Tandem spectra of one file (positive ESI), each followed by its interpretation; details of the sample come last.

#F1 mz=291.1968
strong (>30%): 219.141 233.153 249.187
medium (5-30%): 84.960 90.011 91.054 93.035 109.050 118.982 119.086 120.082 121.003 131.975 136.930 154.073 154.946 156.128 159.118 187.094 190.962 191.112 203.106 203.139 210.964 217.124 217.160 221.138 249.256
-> Neutral losses: C2H2O to 249.187. Fragments with one fitting formula: 119.086 C9H11+, 91.054 C7H7+. No confident formula. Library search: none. RT = 6.7 min

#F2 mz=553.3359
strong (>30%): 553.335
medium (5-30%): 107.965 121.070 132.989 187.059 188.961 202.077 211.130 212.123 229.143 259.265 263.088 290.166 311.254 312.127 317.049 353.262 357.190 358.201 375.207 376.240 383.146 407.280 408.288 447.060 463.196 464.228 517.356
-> The ion is C28H50NaO9+. This scan alone may not settle the call. RT = 7.8 min

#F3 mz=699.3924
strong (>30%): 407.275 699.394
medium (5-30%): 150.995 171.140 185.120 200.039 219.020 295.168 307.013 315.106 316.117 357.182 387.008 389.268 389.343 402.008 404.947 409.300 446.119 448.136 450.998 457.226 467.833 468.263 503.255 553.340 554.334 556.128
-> The ion is C34H60NaO13+. This scan alone may not settle the call. RT = 7.3 min

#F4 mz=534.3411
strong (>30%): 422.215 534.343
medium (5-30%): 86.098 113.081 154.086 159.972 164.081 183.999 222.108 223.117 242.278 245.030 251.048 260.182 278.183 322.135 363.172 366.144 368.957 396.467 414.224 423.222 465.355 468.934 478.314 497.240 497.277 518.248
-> Fragments with one fitting formula: 113.081 C4H9N4+. No confident formula. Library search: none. RT = 8.6 min

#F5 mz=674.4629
strong (>30%): 267.123 [C14H19O5+] 323.187 415.173 433.185 [C23H29O8+] 489.250 [C27H37O8+]
medium (5-30%): 149.065 161.091 163.113 203.149 219.174 [C15H23O+] 223.892 252.186 257.275 268.124 324.189 341.194 [C18H29O6+] 379.249 380.249 416.176 434.190 471.241 472.240 488.809 527.302 527.397 527.557 528.303 545.310 [C31H45O8+]
-> Ion formula probably C39H64NO8+. Confidence 0.78. RT = 8.6 min

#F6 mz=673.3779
strong (>30%): 673.375 [C32H58NaO13+ (precursor)]
medium (5-30%): 211.036 211.130 [C10H20NaO3+] 315.104 370.011 381.263 [C22H37O5+] 382.266 503.241 [C22H40NaO11+] 503.284 527.322
weak (<5%): 115.034 131.088 171.141 175.029 175.058 212.141 213.141 217.868 238.051 251.123 [C12H20NaO4+] 294.206 316.116 333.128 381.343 392.869 505.412 [C28H57O7+] 517.162 541.233
-> Ion C32H58NaO13+, likely [M+Na]+ of C32H58O13; structure open. Confidence 0.78. RT = 6.9 min.
Structure candidates for C32H58O13 [M+Na]+, most likely first: Rha-Rha-C10-C10, CCCCCCCC(CC(=O)O)OC(=O)CC(CCCCCCC)OC1OC(C)C(O)C(O)C1OC1OC(C)C(O)C(O)C1O, p=0.38; CCCCCC(C)C(CC(=O)O)OC(=O)CC(OC1OC(C)C(O)C(O)C1OC1OC(C)C(O)C(O)C1O)C(C)CCCCC, p=0.09; CCCCCCCC(CC(=O)O)OC(=O)CC(CCCCCCC)OC1OC(C)C(O)C(OC2OC(C)C(O)C(O)C2O)C1O, p=0.07; CC1OC(OC2C(OCCCCCCCCCC(=O)OCCCCCCCCCC(=O)O)OC(C)C(O)C2O)C(O)C(O)C1O, p=0.04; something else, p=0.42

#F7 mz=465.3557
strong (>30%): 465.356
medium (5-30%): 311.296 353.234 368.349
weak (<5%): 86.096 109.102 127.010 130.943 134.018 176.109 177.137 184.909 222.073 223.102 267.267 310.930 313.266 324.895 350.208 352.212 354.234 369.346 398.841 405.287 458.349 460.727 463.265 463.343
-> Fragments with one fitting formula: 109.102 C8H13+, 86.096 C5H12N+. Commonly read as 86.096 (leucine or isoleucine immonium), though other structures fit. No confident formula. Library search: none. RT = 8.5 min

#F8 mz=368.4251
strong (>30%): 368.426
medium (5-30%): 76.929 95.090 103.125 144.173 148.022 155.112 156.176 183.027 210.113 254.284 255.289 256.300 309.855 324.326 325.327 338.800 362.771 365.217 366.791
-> The ion is C25H54N+. RT = 8.3 min

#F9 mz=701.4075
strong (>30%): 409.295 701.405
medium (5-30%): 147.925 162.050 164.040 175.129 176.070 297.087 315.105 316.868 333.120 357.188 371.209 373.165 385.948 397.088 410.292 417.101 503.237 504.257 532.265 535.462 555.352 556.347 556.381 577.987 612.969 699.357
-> Ion formula probably C34H62NaO13+. This scan alone may not settle the call. RT = 7.6 min

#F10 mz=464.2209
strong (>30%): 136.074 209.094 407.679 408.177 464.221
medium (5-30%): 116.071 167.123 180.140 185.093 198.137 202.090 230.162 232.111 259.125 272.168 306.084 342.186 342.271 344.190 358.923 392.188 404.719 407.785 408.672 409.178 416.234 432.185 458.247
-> Fragments with one fitting formula: 116.071 C5H10NO2+. No confident formula. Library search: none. RT = 4.4 min

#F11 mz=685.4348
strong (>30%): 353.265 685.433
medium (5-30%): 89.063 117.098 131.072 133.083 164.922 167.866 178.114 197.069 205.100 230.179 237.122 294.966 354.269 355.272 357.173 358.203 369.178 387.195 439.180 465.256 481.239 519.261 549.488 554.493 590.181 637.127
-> Ion formula probably C42H63NaO4P+. Another ion of the same compound would help confirm this. RT = 8.4 min

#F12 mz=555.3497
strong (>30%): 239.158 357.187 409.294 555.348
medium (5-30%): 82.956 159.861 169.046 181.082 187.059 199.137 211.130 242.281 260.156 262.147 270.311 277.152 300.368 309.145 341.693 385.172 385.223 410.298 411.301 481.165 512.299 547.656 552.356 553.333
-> Ion formula probably C28H52NaO9+. RT = 8.1 min

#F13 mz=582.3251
strong (>30%): 129.104 215.142 [C15H19O+] 582.322 [C26H44N7O8+ (precursor)]
medium (5-30%): 86.098 102.060 106.051 [C3H8NO3+] 132.106 133.064 [C9H9O+] 147.078 171.073 189.120 212.104 240.134 [C11H18N3O3+] 244.130 257.090 [C14H13N2O3+] 257.116 279.142 313.178 325.185 343.230 344.180 351.159 [C11H23N6O7+] 357.214 358.194 465.254 467.259 472.043 542.288 [C23H40N7O8+ (loss of C3H4)]
-> Ion C26H44N7O8+, likely [M+H]+ of C26H43N7O8; structure open. This scan alone may not settle the call. Confidence 0.75. RT = 2.6 min

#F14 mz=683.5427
strong (>30%): 353.264 [C19H38NaO4+]
medium (5-30%): 80.948 87.043 [C4H7O2+] 122.074 125.002 133.085 147.006 157.121 [C9H17O2+] 176.080 200.762 259.128 299.130 325.174 332.220 349.171 354.266 356.971 368.148 370.161 378.337 388.198 395.328 495.296 510.098 570.795 597.779 608.402 680.418
-> The ion is C38H76NaO8+. This scan alone may not settle the call. Confidence 0.95. RT = 8.3 min

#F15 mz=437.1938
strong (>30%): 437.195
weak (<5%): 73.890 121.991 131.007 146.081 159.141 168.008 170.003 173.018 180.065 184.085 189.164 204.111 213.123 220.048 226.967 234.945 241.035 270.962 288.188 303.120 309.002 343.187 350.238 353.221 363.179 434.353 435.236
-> The ion is C24H30NaO6+. Another ion of the same compound would help confirm this. RT = 6.1 min

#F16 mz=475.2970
strong (>30%): 251.047 307.109 [C16H20O4P+] 363.172 [C20H28O4P+]
medium (5-30%): 252.051 364.172 419.236 [C24H36O4P+ (loss of C4H8)]
weak (<5%): 120.959 135.125 153.083 168.986 185.076 231.082 281.101 365.190 387.235
-> Ion C28H44O4P+, likely [M+H]+ of C28H43O4P; structure open. This scan alone may not settle the call. Confidence 0.72. RT = 8.4 min.
Structure candidates for C28H43O4P [M+H]+, most likely first: CC(C)(C)CC(C)(C)c1ccc(OP(=O)(O)Oc2ccc(C(C)(C)CC(C)(C)C)cc2)cc1, p=0.24; bis(4-octylphenyl) hydrogen phosphate, CCCCCCCCc1ccc(OP(=O)(O)Oc2ccc(CCCCCCCC)cc2)cc1, p=0.03; bis(2,4-ditert-butylphenyl) hydrogen phosphate, CC(C)(C)c1ccc(OP(=O)(O)Oc2ccc(C(C)(C)C)cc2C(C)(C)C)c(C(C)(C)C)c1, p=0.03; something else, p=0.70

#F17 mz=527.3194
strong (>30%): 211.131 357.186 [C16H30NaO7+] 381.262 527.318 [C26H48NaO9+ (precursor)]
medium (5-30%): 98.971 116.987 136.053 169.048 173.005 [C4H6NaO6+] 187.059 [C8H11O5+] 193.118 [C10H18NaO2+] 203.901 211.162 212.134 217.021 229.141 357.244 [C23H33O3+] 358.192 382.268 383.266 399.902
weak (<5%): 127.086 172.143 190.967 251.958 262.795 265.140 [C13H22NaO4+] 319.226 [C18H32NaO3+]
-> [M+Na]+ of C26H48O9; probably Rha-C10-C10, CCCCCCCC(CC(=O)O)OC(=O)CC(CCCCCCC)OC1OC(C)C(O)C(O)C1O or a near isomer. Class: Fatty Acyls. Confidence 0.76. RT = 7.4 min.
Structure candidates for C26H48O9 [M+Na]+, most likely first: Rha-C10-C10, CCCCCCCC(CC(=O)O)OC(=O)CC(CCCCCCC)OC1OC(C)C(O)C(O)C1O, p=0.76; something else, p=0.24

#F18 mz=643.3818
strong (>30%): 155.082 [C7H11N2O2+] 183.148 [C10H19N2O+] 211.144 [C11H19N2O2+] 245.130 [C19H17+] 342.240 399.201
medium (5-30%): 84.046 127.089 136.076 [C8H10NO+] 215.139 [C10H19N2O3+] 217.132 226.118 [C10H16N3O3+] 227.104 229.155 [C11H21N2O3+] 230.115 245.187 [C12H25N2O3+] 246.131 246.180 [C11H24N3O3+] 280.166 [C14H22N3O3+] 284.141 [C21H18N+] 302.149 [C16H20N3O3+] 343.241 344.187 360.189 412.249 [C25H34NO4+] 417.175 [C20H25N4O6+] 484.290 513.276
-> Ion formula probably C33H51N6O7+. Confidence 0.60. RT = 4.4 min.
Structure candidates for C33H50N6O7 [M+H]+, most likely first: CCC(C)C(NC(=O)C1CCCN1C(=O)C(Cc1ccccc1)NC(=O)C1CCCN1C(=O)CN)C(=O)NC(CC(C)C)C(=O)O, p=0.10; CCC(C)C(NC(=O)C(NC(=O)C1CCCN1C(=O)C(Cc1ccccc1)NC(=O)C1CCCN1C(=O)CN)C(C)CC)C(=O)O, p=0.09; something else, p=0.81

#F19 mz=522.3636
strong (>30%): 135.117 [C10H15+] 153.128 [C10H17O+]
medium (5-30%): 83.049 [C5H7O+] 85.031 87.082 93.069 [C7H9+] 97.072 100.010 129.055 [C6H9O3+] 147.063 154.014 [C6H4NO4+] 162.055 [C9H8NO2+] 166.050 [C8H8NO3+] 171.137 [C10H19O2+] 176.062 184.080 [C5H14NO6+] 189.150 242.286 245.109 263.118 301.141 309.729 331.145 357.188 360.887 372.167 400.232 519.329
-> Tentatively Rha-C10-C10, CCCCCCCC(CC(=O)O)OC(=O)CC(CCCCCCC)OC1OC(C)C(O)C(O)C1O or a related isomer (C26H48O9, [M+NH4]+). Confidence 0.52. RT = 7.4 min.
Structure candidates for C26H48O9 [M+NH4]+, most likely first: Rha-C10-C10, CCCCCCCC(CC(=O)O)OC(=O)CC(CCCCCCC)OC1OC(C)C(O)C(O)C1O, p=0.52; CCCCCCCCCCCC(CC(=O)O)OC(=O)CC(CCC)OC1OC(C)C(O)C(O)C1O, p=0.05; CCCCCCCC(O)C(C(=O)O)C(=O)CC(O)CCCCCCCC1OC(C)C(O)C(O)C1O, p=0.05; something else, p=0.38

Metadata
Organism listed for the study: Homo sapiens
Instrument: maXis
Preparation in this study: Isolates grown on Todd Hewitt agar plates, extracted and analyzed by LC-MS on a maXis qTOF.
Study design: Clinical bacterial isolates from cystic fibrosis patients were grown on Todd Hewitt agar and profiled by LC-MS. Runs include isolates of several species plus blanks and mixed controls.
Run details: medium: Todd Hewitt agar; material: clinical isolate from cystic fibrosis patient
Dataset: CF Strains Todd Hewitt Agar
